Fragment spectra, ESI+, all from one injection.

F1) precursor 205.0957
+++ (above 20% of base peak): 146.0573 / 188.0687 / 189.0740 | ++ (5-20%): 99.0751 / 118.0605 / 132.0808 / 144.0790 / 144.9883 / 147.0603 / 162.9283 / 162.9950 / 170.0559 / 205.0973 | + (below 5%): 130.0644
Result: [M+H]+ of C11H12N2O2, probably Tryptophan, NC(Cc1c[nH]c2ccccc12)C(=O)O. Class: Indoles and derivatives. This scan alone may not settle the call. Confidence 0.87. Elutes at 79 s.
Candidates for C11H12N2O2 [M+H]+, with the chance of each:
  Tryptophan, NC(Cc1c[nH]c2ccccc12)C(=O)O: 0.87
  not listed: 0.13
Peaks:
  130.0644 C9H8N+ indolylmethyl (quinolinium)
  132.0808 C9H10N+ from *Cc1c[nH]c2ccccc12
  144.0790 C10H10N+ (CH3NO2 lost)
  188.0687 C11H10NO2+ (NH3 lost)
  205.0973 precursor

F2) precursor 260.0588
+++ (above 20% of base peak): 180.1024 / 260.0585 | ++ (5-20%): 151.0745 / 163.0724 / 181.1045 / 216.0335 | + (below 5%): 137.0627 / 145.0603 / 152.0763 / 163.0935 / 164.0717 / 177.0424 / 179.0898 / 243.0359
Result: Ion formula probably C10H14NO5S+. Another ion of the same compound would help confirm this. Confidence 0.69. Elutes at 24 s.
Peaks:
  151.0745 C9H11O2+
  180.1024 C10H14NO2+ (SO3 lost)
  216.0335 C8H10NO4S+ (C2H4O lost)
  260.0585 precursor

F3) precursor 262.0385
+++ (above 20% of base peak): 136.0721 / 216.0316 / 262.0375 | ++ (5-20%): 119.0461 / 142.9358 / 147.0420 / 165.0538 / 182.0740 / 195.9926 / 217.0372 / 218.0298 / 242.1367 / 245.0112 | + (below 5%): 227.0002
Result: [M+H]+ of C9H11NO6S; best candidate, uncertain: tyrosine O-sulfate, NC(Cc1ccc(OS(=O)(=O)O)cc1)C(=O)O. Class: Carboxylic acids and derivatives. This scan alone may not settle the call. Confidence 0.68. Elutes at 22 s.
Candidates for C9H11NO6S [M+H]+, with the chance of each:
  tyrosine O-sulfate, NC(Cc1ccc(OS(=O)(=O)O)cc1)C(=O)O: 0.68
  not listed: 0.32
Peaks:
  165.0538 C9H9O3+ (H3NO3S lost)
  216.0316 C8H10NO4S+ (CH2O2 lost)
  227.0002 C9H7O5S+ (H2O + NH3 lost)
  245.0112 C9H9O6S+ (NH3 lost)
  262.0375 precursor

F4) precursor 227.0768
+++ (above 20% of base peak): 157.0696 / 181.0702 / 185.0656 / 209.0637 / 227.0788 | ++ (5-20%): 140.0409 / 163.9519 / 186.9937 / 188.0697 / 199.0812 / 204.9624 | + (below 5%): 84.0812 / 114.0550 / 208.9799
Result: [M+H]+ of C8H10N4O4, probably 5-Acetylamino-6-formylamino-3-methyluracil, CC(=O)Nc1c(NC=O)[nH]c(=O)n(C)c1=O. Class: Organonitrogen compounds. Confidence 0.78. Elutes at 23 s.
Candidates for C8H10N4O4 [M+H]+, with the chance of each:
  5-Acetylamino-6-formylamino-3-methyluracil, CC(=O)Nc1c(NC=O)[nH]c(=O)n(C)c1=O: 0.78
  not listed: 0.22
Peaks:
  84.0812 C5H10N+
  114.0550 C5H8NO2+
  157.0696 C5H9N4O2+ (C3H2O2 lost)
  181.0702 C7H9N4O2+ (CH2O2 lost)
  185.0656 C6H9N4O3+ (C2H2O lost)
  199.0812 C7H11N4O3+ (CO lost)
  227.0788 precursor

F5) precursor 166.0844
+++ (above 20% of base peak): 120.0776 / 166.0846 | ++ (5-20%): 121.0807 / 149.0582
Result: Precursor loses CH2O2 to 120.0776. Candidate ion formulas, none certain: C7H13NNaO2+ (score 0.11, explains 74%). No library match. Elutes at 38 s.

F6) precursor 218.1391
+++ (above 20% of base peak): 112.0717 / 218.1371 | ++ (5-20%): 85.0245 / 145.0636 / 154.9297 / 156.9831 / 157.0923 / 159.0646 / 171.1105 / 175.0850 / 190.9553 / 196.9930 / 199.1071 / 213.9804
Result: The ion is C10H20NO4+. This scan alone may not settle the call. Elutes at 28 s.

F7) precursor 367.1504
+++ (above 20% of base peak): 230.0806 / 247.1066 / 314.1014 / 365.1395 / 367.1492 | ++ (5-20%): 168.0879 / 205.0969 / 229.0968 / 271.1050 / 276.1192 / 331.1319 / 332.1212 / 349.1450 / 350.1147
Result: Tentatively Tryptophan 2-C-mannoside, NC(Cc1c(C2OC(CO)C(O)C(O)C2O)[nH]c2ccccc12)C(=O)O or a related isomer (C17H22N2O7, [M+H]+). Confidence 0.56. Elutes at 36 s.
Candidates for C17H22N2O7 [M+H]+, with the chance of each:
  Tryptophan 2-C-mannoside, NC(Cc1c(C2OC(CO)C(O)C(O)C2O)[nH]c2ccccc12)C(=O)O: 0.47
  not listed: 0.53
Peaks:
  205.0969 C11H13N2O2+
  229.0968 C13H13N2O2+
  230.0806 C13H12NO3+
  247.1066 C13H15N2O3+
  271.1050 C15H15N2O3+ (C2H8O4 lost)
  314.1014 C17H16NO5+ (2 H2O + NH3 lost)
  367.1492 precursor

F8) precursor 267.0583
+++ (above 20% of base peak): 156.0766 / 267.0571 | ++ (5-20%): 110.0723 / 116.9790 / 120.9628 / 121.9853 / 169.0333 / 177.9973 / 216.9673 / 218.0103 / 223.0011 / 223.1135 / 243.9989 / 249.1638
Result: [M+Na]+ of C9H12N2O6; best candidate, uncertain: Pseudouridine, O=c1[nH]cc(C2OC(CO)C(O)C2O)c(=O)[nH]1. Another ion of the same compound would help confirm this. Confidence 0.54. Elutes at 17 s.
Peaks:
  116.9790 CH2NaO5+
  267.0571 precursor

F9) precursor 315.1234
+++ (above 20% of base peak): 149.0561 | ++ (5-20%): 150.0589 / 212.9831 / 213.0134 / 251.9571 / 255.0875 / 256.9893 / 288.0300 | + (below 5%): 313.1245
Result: Ion formula probably C18H19O5+. This scan alone may not settle the call. Much of the strong signal is not assigned to this ion. Elutes at 98 s.

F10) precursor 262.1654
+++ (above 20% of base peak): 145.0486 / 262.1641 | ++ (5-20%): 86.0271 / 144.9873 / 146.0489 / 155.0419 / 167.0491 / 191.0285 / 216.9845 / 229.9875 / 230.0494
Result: Ion formula probably C12H24NO5+. This scan alone may not settle the call. Elutes at 31 s.

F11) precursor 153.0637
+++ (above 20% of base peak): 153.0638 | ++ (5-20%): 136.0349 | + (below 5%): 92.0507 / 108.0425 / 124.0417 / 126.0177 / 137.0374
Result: Ion formula probably C5H10N2NaO2+. This scan alone may not settle the call. Confidence 0.80. Elutes at 26 s.
Peaks:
  108.0425 C4H7NNaO+ (CH3NO lost)
  136.0349 C5H7NNaO2+ (NH3 lost)
  153.0638 precursor

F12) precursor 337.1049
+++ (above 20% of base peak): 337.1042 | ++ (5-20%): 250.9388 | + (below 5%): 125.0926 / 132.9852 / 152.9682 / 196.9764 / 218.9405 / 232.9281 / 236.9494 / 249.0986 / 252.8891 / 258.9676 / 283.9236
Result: Ion formula probably C18H18NaO5+. This scan alone may not settle the call. Elutes at 1 s.

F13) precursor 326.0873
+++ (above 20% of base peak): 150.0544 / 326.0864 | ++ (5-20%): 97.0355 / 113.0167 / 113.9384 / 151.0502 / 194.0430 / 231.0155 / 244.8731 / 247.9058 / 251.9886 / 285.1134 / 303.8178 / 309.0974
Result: C14H16NO8+; most likely C14H15NO8 as [M+H]+. No structure assigned. This scan alone may not settle the call. Confidence 0.71. Elutes at 28 s.
Peaks:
  150.0544 C8H8NO2+
  194.0430 C9H8NO4+
  326.0864 precursor

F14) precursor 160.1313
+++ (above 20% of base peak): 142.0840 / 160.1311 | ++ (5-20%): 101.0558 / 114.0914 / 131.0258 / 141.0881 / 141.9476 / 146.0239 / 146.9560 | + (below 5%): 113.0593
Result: Ion formula probably C8H18NO2+. This scan alone may not settle the call. Elutes at 17 s.

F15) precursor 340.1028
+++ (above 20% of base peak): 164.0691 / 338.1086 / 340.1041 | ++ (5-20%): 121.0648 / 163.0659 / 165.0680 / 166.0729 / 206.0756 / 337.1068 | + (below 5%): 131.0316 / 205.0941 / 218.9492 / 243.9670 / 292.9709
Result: C15H18NO8+; most likely C15H17NO8 as [M+H]+. No structure assigned. This scan alone may not settle the call. Confidence 0.79. Elutes at 48 s.
Peaks:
  121.0648 C8H9O+
  131.0316 C5H7O4+
  164.0691 C9H10NO2+
  165.0680 C13H9+
  340.1041 precursor

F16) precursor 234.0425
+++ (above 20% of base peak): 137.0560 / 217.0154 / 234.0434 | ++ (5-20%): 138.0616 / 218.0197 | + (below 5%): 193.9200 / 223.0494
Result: The ion is C8H12NO5S+. Class: Organic sulfuric acids and derivatives. This scan alone may not settle the call. Confidence 0.96. Elutes at 25 s.
Peaks:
  217.0154 C8H9O5S+ (NH3 lost)
  234.0434 precursor

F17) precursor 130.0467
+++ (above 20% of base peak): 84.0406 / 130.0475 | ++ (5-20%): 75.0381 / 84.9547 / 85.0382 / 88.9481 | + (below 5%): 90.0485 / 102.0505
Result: The ion is C3H9NNaO3+. This scan alone may not settle the call. Confidence 0.94. Elutes at 20 s.
Peaks:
  84.0406 C2H7NNaO+ (CH2O2 lost)
  130.0475 precursor

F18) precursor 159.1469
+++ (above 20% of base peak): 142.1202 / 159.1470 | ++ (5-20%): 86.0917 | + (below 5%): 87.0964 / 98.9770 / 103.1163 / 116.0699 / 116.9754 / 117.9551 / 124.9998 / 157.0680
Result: Precursor loses NH3 to 142.1202. Formula: undetermined. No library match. Elutes at 23 s.

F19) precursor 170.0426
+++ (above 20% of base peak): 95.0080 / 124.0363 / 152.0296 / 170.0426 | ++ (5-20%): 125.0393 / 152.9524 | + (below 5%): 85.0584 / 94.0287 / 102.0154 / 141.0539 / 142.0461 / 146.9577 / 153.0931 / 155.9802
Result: Ion formula probably C7H8NO4+. This scan alone may not settle the call. Elutes at 46 s.

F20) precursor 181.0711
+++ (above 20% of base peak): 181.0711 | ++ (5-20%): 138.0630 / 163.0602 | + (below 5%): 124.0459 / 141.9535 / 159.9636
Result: C7H9N4O2+; most likely C7H8N4O2 as [M+H]+. No structure assigned. Elutes at 61 s.

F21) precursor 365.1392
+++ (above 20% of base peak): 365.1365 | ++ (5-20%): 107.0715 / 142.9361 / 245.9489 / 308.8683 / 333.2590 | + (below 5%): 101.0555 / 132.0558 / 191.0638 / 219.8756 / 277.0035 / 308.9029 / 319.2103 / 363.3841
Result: The ion is C20H22NaO5+. Another ion of the same compound would help confirm this. Elutes at 100 s.

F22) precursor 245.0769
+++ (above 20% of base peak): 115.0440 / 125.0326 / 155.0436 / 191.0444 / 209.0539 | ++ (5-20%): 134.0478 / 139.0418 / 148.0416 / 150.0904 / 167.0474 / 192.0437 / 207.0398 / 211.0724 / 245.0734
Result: [M+H]+ of C9H12N2O6; best candidate, uncertain: Pseudouridine, O=c1[nH]cc(C2OC(CO)C(O)C2O)c(=O)[nH]1. This scan alone may not settle the call. Confidence 0.52. Elutes at 17 s.
Candidates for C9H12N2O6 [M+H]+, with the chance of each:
  Pseudouridine, O=c1[nH]cc(C2OC(CO)C(O)C2O)c(=O)[nH]1: 0.52
  5-(3,4,5-trihydroxyoxan-2-yl)-1H-pyrimidine-2,4-dione, O=c1[nH]cc(C2OCC(O)C(O)C2O)c(=O)[nH]1: 0.16
  NC(=O)c1coc(C2OC(CO)C(O)C2O)n1: 0.03
  not listed: 0.29
Peaks:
  125.0326 C5H5N2O2+
  155.0436 C6H7N2O3+ (C3H6O3 lost)
  191.0444 C9H7N2O3+ (3 H2O lost)
  209.0539 C9H9N2O4+ (2 H2O lost)
  245.0734 precursor

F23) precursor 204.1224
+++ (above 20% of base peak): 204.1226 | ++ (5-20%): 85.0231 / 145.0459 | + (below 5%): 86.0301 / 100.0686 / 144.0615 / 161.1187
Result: The ion is C9H18NO4+. This scan alone may not settle the call. Elutes at 18 s.

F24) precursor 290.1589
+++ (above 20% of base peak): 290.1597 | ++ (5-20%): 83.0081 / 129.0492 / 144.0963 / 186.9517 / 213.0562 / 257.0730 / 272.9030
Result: Ion formula probably C13H24NO6+. This scan alone may not settle the call. Elutes at 48 s.

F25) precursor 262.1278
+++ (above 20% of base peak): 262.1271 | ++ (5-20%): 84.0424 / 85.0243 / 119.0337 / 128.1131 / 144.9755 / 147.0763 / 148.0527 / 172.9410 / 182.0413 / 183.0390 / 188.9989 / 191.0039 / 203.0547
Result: Ion formula probably C11H20NO6+. Another ion of the same compound would help confirm this. Elutes at 20 s.

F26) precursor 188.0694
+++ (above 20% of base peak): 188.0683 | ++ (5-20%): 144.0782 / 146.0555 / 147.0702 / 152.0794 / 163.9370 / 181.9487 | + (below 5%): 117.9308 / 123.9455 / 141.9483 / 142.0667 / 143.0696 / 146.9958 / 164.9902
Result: The ion is C11H10NO2+. This scan alone may not settle the call. Elutes at 80 s.

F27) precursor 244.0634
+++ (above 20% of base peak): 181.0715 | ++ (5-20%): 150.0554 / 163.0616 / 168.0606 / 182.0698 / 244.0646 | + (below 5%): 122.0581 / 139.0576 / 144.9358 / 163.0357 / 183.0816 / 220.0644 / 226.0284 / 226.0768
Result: Candidate ion formulas, none certain: C10H14NO4S+ (score 0.66, explains 67%). Top candidate: [M+H]+ of C10H13NO4S. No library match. Elutes at 28 s.

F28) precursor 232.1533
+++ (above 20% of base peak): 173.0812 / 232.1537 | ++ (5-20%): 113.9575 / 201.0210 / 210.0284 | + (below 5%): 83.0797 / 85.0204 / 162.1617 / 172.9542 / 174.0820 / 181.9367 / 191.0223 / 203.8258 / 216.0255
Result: The ion is C11H22NO4+. This scan alone may not settle the call. Elutes at 56 s.

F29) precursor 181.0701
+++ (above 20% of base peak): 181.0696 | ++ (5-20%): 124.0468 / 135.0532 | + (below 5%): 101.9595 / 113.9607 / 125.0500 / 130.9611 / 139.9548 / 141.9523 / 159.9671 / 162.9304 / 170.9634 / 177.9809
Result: The ion is C7H9N4O2+. This scan alone may not settle the call. Elutes at 94 s.

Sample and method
Source: Homo sapiens
Mass spectrometer: maXis
Clinical group: healthy
Material: urine
Project: DrugMetabolism
Tags: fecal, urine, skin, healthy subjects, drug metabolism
